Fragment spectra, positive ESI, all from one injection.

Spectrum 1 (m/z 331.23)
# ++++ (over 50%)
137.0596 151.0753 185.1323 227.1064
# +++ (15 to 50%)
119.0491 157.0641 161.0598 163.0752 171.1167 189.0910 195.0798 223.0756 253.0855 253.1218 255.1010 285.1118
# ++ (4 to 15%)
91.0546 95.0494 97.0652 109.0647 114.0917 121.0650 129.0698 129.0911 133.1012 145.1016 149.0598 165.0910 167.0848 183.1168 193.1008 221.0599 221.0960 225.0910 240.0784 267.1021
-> Low-mass fragments fit 129.0911 C7H13O2+, 129.0698 C10H9+, 121.0650 C8H9O+, 114.0917 C6H12NO+, 109.0647 C7H9O+, 97.0652 C6H9O+, 95.0494 C6H7O+, 91.0546 C7H7+. RT 2.7 min.

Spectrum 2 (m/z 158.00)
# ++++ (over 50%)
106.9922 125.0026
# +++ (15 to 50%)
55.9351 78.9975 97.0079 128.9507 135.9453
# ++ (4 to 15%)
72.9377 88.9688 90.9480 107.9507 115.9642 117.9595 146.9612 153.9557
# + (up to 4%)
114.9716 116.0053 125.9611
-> Reads as inorganic or metal-containing ion. RT 2.6 min.

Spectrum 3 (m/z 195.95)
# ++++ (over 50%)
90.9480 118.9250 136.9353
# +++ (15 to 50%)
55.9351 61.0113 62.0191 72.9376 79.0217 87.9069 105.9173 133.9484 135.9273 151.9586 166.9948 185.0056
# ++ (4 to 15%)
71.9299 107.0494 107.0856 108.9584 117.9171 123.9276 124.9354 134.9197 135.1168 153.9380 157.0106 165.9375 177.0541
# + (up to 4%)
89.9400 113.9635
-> Reads as inorganic or metal-containing ion. RT 2.7 min.

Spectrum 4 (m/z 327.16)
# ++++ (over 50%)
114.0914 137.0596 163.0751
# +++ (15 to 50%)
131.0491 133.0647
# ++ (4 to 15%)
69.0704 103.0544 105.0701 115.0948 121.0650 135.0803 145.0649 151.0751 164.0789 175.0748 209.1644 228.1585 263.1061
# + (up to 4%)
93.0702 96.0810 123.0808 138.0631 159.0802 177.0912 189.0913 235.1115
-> Low-mass fragments fit 135.0803 C9H11O+, 121.0650 C8H9O+, 114.0914 C6H12NO+, 105.0701 C8H9+, 103.0544 C8H7+, 69.0704 C5H9+. RT 2.7 min.

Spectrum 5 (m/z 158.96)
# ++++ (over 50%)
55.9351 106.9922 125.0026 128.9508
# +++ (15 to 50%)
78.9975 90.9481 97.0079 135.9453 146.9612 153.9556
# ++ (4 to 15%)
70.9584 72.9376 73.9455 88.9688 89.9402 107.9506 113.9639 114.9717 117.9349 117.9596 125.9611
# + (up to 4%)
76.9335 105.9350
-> Reads as inorganic or metal-containing ion. RT 2.6 min.

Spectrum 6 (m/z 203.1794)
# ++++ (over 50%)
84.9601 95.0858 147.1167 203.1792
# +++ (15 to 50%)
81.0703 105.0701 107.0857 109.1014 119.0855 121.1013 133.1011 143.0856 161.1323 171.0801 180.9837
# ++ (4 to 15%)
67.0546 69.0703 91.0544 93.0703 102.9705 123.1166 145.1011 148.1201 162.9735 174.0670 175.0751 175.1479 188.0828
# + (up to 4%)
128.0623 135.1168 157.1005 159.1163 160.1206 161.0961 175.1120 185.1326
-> Low-mass fragments fit 119.0855 C9H11+, 109.1014 C8H13+, 107.0857 C8H11+, 105.0701 C8H9+, 95.0858 C7H11+, 93.0703 C7H9+, 91.0544 C7H7+, 81.0703 C6H9+, 69.0703 C5H9+, 67.0546 C5H7+. RT 2.7 min.

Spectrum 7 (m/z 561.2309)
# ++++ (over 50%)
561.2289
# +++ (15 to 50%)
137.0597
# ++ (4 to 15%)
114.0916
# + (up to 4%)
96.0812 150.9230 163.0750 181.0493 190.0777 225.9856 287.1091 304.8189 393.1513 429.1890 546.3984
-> Low-mass fragments fit 114.0916 C6H12NO+, 96.0812 C6H10N+. RT 2.6 min.

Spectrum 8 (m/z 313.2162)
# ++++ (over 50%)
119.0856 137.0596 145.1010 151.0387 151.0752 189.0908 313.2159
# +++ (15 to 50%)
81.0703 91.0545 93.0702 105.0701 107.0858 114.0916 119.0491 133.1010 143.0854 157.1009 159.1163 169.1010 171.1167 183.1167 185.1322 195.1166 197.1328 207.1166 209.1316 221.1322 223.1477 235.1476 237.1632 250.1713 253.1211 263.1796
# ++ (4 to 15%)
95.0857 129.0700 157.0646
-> Low-mass fragments fit 171.1167 C13H15+, 169.1010 C13H13+, 157.1009 C12H13+, 143.0854 C11H11+, 129.0700 C10H9+, 119.0856 C9H11+, 107.0858 C8H11+, 105.0701 C8H9+, 95.0857 C7H11+, 93.0702 C7H9+, 91.0545 C7H7+, 81.0703 C6H9+. RT 2.7 min.

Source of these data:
Sample origin: Euphorbiaceae
Acquired on: Q-Exactive Plus
Preparation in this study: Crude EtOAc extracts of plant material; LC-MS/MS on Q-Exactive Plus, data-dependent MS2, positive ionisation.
Run details: extract: ethyl acetate; method: Q-Exactive Plus, ddMS2, positive mode; setting: New Caledonia; material: plant crude extract
Data set: New Caledonian Euphorbiaceae part2
